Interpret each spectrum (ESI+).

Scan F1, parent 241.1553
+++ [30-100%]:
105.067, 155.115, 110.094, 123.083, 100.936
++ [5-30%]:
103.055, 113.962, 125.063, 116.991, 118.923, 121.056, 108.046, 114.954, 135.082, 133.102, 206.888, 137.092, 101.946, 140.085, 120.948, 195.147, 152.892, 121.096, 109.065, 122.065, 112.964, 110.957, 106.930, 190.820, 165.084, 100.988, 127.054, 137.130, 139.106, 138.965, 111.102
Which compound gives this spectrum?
Tentative composition C12H21N2O3+. A better scan would help confirm this. Much of the strong signal is not assigned to this ion. RT = 216 s

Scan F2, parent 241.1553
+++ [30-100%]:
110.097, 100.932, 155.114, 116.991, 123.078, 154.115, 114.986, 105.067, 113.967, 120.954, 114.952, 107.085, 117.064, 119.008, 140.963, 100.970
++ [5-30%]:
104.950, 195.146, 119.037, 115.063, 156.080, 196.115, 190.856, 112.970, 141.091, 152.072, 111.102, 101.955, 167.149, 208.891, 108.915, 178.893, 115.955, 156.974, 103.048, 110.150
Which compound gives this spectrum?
Tentative composition C12H21N2O3+. A better scan would help confirm this. Much of the strong signal is not assigned to this ion. RT = 39 s

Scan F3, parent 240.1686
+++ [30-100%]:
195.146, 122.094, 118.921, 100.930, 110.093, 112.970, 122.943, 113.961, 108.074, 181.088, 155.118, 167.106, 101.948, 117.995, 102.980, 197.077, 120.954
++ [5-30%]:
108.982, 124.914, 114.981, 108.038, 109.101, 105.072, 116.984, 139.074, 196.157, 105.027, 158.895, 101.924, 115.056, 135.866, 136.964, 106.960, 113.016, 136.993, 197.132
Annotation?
Neutral losses: CH3NO to 195.146. RT = 48 s

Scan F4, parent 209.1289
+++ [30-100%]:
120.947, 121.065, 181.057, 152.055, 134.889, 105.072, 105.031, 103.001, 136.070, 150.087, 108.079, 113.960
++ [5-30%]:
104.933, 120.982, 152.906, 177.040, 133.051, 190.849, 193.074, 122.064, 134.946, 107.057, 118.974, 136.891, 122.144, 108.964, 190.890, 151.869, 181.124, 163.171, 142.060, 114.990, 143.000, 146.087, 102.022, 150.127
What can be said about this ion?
By mass alone: 150.127 C10H16N+, 121.065 C8H9O+. RT = 67 s

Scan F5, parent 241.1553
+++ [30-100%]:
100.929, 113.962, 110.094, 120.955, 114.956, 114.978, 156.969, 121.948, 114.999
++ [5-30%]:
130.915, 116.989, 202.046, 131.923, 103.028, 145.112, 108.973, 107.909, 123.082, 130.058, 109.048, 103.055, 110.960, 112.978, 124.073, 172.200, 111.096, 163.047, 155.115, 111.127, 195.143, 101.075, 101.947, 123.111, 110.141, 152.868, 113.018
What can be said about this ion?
Tentative composition C12H21N2O3+. A better scan would help confirm this. Much of the strong signal is not assigned to this ion. RT = 17 s

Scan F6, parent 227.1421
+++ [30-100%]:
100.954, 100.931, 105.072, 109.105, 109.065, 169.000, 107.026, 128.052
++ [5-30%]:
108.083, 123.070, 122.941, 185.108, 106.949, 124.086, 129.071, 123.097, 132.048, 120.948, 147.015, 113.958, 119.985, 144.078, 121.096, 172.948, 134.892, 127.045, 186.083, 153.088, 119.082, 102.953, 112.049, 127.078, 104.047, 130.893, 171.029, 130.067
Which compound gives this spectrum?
By mass alone: 129.071 C10H9+, 109.065 C7H9O+. RT = 258 s

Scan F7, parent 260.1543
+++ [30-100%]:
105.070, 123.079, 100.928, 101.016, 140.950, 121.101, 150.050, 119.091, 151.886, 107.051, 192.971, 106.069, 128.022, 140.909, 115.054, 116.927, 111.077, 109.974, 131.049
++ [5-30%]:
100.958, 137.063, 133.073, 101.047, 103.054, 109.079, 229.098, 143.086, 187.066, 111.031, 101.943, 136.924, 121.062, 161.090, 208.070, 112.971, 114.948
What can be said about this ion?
Unassigned. RT = 219 s

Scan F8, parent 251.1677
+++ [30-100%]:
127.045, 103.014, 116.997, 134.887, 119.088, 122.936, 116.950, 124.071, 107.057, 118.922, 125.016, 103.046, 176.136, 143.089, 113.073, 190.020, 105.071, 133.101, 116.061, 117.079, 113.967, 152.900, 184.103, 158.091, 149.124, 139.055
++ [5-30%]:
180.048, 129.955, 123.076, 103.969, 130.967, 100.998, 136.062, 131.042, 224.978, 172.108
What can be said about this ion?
Neutral losses: C2H5NO2 to 176.136. RT = 298 s

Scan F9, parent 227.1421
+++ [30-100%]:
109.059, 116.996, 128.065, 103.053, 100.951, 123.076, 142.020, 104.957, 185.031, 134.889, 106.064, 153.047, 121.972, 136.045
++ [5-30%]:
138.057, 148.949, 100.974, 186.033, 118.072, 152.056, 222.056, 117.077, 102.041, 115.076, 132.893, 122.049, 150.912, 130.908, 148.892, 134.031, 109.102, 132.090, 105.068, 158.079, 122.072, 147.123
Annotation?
By mass alone: 109.102 C8H13+. RT = 307 s

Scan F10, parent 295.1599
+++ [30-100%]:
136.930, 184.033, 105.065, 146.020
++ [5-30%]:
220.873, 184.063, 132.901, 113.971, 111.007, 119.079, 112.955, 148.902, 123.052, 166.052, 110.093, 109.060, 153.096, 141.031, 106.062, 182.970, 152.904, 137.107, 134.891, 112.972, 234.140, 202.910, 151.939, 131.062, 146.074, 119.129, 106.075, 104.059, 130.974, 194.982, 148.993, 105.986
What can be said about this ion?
Neutral losses: C6H8O6 to 119.129. By mass alone: 137.107 C8H13N2+, 119.129 C4H15N4+. RT = 293 s

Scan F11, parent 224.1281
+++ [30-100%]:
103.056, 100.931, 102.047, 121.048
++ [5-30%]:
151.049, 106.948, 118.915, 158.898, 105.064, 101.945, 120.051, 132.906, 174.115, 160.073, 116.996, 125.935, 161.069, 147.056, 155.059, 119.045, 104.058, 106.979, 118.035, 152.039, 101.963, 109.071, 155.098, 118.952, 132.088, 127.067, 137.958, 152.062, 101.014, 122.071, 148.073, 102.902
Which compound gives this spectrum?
Tentative composition C12H18NO3+. Much of the strong signal is not assigned to this ion. RT = 7 s

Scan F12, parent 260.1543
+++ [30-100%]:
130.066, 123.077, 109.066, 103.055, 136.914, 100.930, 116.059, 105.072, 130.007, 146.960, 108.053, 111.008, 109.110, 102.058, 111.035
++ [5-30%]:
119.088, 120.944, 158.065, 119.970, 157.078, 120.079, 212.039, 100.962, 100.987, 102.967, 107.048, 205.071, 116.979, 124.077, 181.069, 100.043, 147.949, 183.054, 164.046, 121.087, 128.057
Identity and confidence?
By mass alone: 109.066 C7H9O+. RT = 169 s

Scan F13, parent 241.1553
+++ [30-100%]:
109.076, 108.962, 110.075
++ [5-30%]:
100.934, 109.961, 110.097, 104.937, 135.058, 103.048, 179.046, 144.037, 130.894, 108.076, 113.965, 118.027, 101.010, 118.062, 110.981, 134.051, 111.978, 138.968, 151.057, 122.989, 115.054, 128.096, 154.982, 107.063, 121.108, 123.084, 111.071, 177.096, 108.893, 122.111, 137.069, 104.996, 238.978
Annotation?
By mass alone: 110.097 C7H12N+, 109.076 C6H9N2+. RT = 88 s

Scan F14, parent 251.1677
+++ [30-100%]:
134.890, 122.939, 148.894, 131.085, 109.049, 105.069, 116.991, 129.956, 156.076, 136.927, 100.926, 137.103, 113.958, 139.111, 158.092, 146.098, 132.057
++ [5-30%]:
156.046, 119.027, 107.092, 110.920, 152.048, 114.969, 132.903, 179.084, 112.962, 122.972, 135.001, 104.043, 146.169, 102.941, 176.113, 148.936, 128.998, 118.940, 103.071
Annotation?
Not annotated. RT = 73 s

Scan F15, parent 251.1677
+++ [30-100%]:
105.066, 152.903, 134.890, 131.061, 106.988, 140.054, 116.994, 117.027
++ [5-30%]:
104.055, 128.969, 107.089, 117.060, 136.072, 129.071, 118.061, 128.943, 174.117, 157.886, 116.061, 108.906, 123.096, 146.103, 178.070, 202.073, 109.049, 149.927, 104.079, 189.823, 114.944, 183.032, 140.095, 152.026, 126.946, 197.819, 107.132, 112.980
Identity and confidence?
Not annotated. RT = 50 s

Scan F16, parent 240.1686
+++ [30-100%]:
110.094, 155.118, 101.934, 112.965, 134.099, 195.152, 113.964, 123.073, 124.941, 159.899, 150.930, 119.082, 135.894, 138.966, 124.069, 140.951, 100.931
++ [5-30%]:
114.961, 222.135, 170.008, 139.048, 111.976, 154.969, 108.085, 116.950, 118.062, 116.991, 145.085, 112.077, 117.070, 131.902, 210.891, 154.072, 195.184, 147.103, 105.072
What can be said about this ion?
By mass alone: 119.082 C4H11N2O2+. RT = 15 s

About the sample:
Listed for the study as a whole: rat, mouse
Mass spectrometer: 6530 QTOF/MS
Preparation in this study: Plasma samples from orally dosed animals analysed by LC-MS/MS on an Agilent 6530 QTOF.
Material: plasma
Project: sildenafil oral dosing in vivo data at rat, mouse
